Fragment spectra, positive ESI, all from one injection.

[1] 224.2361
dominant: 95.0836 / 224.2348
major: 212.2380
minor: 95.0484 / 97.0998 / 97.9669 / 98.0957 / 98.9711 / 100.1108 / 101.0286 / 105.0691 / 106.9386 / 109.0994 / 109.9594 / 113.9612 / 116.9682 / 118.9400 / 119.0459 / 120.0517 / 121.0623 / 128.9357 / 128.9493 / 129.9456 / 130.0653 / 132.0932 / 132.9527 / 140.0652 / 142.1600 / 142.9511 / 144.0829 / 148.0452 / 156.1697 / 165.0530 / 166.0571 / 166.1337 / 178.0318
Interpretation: Tentative composition C15H30N+. RT = 8.7 min

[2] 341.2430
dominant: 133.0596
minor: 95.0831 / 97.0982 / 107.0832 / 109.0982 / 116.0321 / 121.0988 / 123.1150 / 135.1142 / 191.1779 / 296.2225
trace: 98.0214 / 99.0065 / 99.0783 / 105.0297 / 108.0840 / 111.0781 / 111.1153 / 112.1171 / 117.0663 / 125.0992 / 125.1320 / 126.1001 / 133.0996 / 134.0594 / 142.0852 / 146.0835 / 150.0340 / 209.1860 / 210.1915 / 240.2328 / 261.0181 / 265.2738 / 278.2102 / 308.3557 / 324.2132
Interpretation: A weak lead: FA 14:1 amide of asparagine, C18H32N2O4, [M+H]+. RT = 9.1 min.
Peak formulas, by exact mass: 209.1860: C14H25O+; 191.1779: C14H23+; 135.1142: C10H15+; 133.0596: C4H9N2O3+; 123.1150: C9H15+; 121.0988: C9H13+; 116.0321: C4H6NO3+; 109.0982: C8H13+; 107.0832: C8H11+; 95.0831: C7H11+

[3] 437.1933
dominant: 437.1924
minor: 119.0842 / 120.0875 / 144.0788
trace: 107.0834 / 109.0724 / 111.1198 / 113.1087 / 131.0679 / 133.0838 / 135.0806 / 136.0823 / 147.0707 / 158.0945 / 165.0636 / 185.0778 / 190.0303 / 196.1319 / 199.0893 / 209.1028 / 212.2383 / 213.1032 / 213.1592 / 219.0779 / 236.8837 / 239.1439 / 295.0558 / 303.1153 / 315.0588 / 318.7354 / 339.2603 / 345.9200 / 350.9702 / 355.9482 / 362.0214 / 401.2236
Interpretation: Ion formula C24H30NaO6+; adduct and structure open. Another ion of the same compound would help confirm this. RT = 8.5 min

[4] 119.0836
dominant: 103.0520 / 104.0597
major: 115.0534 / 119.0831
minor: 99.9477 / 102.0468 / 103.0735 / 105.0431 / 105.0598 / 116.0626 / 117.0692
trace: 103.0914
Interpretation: Tentative composition C9H11+. RT = 8.8 min.
Peak formulas, by exact mass: 119.0831: precursor; 103.0520: C8H7+ loss of CH4

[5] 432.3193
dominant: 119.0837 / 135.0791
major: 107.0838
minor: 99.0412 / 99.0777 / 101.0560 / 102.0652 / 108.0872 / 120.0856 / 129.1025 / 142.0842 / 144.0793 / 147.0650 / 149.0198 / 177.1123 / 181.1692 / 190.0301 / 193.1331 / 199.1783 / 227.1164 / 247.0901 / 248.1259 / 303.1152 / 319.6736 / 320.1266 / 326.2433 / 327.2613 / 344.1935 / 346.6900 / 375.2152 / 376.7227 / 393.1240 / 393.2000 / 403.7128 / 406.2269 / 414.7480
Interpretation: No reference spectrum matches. Candidate ion formulas, none certain: C25H42N3O3+ (score 0.10, explains 74%). Fragments with one fitting formula: 129.1025 C6H13N2O+. RT = 8.7 min

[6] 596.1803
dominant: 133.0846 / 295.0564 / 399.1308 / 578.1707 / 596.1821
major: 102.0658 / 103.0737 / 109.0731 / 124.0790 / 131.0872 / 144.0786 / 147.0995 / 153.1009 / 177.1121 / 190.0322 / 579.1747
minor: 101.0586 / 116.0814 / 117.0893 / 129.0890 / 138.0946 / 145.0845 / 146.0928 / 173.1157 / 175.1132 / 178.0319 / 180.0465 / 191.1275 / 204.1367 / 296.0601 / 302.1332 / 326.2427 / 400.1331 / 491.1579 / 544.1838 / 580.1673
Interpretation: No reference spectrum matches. Candidate ion formulas, none certain: C36H26N3O6+ (score 0.38, explains 91%). Neutral losses: H2O to 578.1707. RT = 9.2 min

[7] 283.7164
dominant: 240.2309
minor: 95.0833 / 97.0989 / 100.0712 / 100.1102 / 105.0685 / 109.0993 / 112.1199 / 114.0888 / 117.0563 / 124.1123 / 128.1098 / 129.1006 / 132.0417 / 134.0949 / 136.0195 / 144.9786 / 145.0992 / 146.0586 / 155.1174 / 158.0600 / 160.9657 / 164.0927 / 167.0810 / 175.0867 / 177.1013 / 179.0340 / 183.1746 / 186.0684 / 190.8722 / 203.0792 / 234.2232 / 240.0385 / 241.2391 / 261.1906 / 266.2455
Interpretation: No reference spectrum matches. Formula: undetermined. RT = 8.3 min

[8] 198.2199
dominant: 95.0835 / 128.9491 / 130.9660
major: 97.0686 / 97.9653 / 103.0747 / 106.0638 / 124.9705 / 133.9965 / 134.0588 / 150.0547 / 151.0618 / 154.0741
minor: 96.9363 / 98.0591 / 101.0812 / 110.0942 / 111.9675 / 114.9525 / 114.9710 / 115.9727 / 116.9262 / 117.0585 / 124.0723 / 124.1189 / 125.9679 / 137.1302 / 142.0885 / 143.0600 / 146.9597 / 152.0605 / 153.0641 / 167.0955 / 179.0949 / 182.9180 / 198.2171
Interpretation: Tentative composition C13H28N+. A better scan would help confirm this. Some main peaks are unassigned, so the spectrum may be mixed. RT = 8.2 min

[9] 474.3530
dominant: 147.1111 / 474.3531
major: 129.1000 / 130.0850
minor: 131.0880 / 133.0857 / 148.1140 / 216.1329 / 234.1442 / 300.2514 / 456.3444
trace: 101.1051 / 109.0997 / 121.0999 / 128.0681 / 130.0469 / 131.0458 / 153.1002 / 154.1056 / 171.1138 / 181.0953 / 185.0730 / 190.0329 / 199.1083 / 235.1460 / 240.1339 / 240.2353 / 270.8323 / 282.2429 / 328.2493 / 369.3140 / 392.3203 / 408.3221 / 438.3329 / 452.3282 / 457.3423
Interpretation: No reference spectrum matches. Candidate ion formulas, none certain: C24H48N3O6+ (score 0.44, explains 85%). RT = 8.3 min

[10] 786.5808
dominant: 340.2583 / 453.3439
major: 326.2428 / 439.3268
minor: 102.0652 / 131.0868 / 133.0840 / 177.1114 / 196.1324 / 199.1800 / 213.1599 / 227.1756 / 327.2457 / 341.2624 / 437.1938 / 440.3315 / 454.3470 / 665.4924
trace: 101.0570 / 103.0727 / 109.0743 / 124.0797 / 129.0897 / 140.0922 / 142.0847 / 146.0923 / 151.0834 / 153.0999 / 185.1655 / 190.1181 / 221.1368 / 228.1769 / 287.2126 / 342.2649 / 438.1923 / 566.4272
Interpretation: Tentative composition C43H76N7O6+. A better scan would help confirm this. RT = 8.5 min.
Chance of each structure for C43H75N7O6 [M+H]+: 21% CNC(C(=O)NC(C(=O)N(C)C(C(=O)N(C)C(C(=O)N(C)C(C(=O)N(C)C(C(=O)NCCc1ccccc1)C(C)C)C(C)C)C(C)C)C(C)C)C(C)C)C(C)C; 3% CC(C)C(N)C(=O)N(C)C(C(=O)N(C)C(C(=O)N(C)C(C(=O)N(C)C(C(=O)N(C)C(C(=O)NCCc1ccccc1)C(C)C)C(C)C)C(C)C)C(C)C)C(C)C (in silico); 76% not listed
Peak formulas, by exact mass: 453.3439: C29H45N2O2+; 227.1756: C17H23+; 199.1800: C11H23N2O+; 196.1324: C11H18NO2+; 102.0652: C3H8N3O+

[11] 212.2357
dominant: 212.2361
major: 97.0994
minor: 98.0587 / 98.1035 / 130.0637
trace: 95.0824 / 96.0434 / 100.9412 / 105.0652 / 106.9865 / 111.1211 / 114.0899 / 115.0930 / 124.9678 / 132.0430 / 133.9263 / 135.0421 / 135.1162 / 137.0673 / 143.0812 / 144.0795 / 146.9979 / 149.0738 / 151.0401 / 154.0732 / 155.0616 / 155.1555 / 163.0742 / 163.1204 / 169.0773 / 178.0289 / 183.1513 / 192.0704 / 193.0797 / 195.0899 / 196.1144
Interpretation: Tentative composition C14H30N+. RT = 8.7 min

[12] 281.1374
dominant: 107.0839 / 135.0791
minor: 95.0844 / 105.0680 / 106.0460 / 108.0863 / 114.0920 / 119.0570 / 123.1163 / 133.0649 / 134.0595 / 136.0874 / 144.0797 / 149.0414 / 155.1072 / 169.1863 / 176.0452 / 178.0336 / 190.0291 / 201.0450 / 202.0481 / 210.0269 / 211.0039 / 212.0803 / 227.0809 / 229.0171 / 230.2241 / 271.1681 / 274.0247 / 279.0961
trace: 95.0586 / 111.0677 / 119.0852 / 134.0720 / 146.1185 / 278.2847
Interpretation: Tentative composition C15H21O5+. RT = 8.9 min.
Peak formulas, by exact mass: 149.0414: C5H9O5+; 135.0791: C9H11O+; 133.0649: C9H9O+; 123.1163: C9H15+; 119.0852: C9H11+; 107.0839: C8H11+; 105.0680: C8H9+; 95.0844: C7H11+

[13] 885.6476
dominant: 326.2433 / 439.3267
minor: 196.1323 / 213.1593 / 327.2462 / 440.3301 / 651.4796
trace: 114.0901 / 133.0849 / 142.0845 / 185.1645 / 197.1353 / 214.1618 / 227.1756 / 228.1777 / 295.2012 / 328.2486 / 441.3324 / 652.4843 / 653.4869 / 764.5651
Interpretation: C48H85N8O7+; most likely C48H84N8O7 as [M+H]+. No structure assigned. RT = 8.8 min.
Chance of each structure for C48H84N8O7 [M+H]+: 19% CNC(C(=O)NC(C(=O)N(C)C(C(=O)N(C)C(C(=O)NC(C(=O)N(C)C(C(=O)N(C)C(C(=O)NCCc1ccccc1)C(C)C)C(C)C)C(C)C)C(C)C)C(C)C)C(C)C)C(C)C; 16% CNC(C(=O)NC(C(=O)N(C)C(C(=O)N(C)C(C(=O)N(C)C(C(=O)NC(C(=O)N(C)C(C(=O)NCCc1ccccc1)C(C)C)C(C)C)C(C)C)C(C)C)C(C)C)C(C)C)C(C)C (in silico); 65% not listed
Peak formulas, by exact mass: 227.1756: C17H23+; 196.1323: C11H18NO2+; 185.1645: C10H21N2O+

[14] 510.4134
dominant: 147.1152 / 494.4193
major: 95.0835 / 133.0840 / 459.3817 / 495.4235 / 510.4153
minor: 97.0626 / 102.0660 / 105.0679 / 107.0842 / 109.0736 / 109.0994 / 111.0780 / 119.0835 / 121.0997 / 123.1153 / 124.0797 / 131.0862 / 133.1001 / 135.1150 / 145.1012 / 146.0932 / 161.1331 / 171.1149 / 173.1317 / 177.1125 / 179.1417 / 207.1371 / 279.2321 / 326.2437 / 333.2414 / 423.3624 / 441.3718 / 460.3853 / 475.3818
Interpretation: Tentative composition C30H56NO5+. RT = 8.3 min

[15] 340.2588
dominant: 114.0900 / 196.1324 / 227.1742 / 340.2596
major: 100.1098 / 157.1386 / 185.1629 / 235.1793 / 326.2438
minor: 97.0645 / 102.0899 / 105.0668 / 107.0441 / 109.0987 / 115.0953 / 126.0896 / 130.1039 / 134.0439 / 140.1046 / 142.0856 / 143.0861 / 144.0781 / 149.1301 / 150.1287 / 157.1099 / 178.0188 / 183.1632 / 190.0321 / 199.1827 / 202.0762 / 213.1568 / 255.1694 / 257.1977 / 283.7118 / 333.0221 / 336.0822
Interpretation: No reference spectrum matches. Candidate ion formulas, none certain: C18H34N3O3+ (score 0.24, explains 74%). Fragments with one fitting formula: 100.1098 C6H14N+. RT = 8.4 min

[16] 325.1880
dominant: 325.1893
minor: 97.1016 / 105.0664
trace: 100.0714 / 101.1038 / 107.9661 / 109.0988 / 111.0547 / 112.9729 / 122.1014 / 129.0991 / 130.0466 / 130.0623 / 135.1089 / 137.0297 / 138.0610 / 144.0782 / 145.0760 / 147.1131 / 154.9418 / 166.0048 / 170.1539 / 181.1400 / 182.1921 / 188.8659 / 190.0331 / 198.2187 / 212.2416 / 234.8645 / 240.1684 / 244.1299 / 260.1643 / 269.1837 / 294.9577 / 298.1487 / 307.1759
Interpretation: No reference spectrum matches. Formula: undetermined. Neutral losses: H2O to 307.1759. Fragments with one fitting formula: 170.1539 C10H20NO+, 111.0547 C5H7N2O+, 97.1016 C7H13+. RT = 9.0 min

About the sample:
Organism: Xenorhabdus
Instrument: impact
Preparation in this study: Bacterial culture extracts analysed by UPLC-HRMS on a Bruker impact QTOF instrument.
Project: Xenorhabdus Photorhabdus GoetheUni
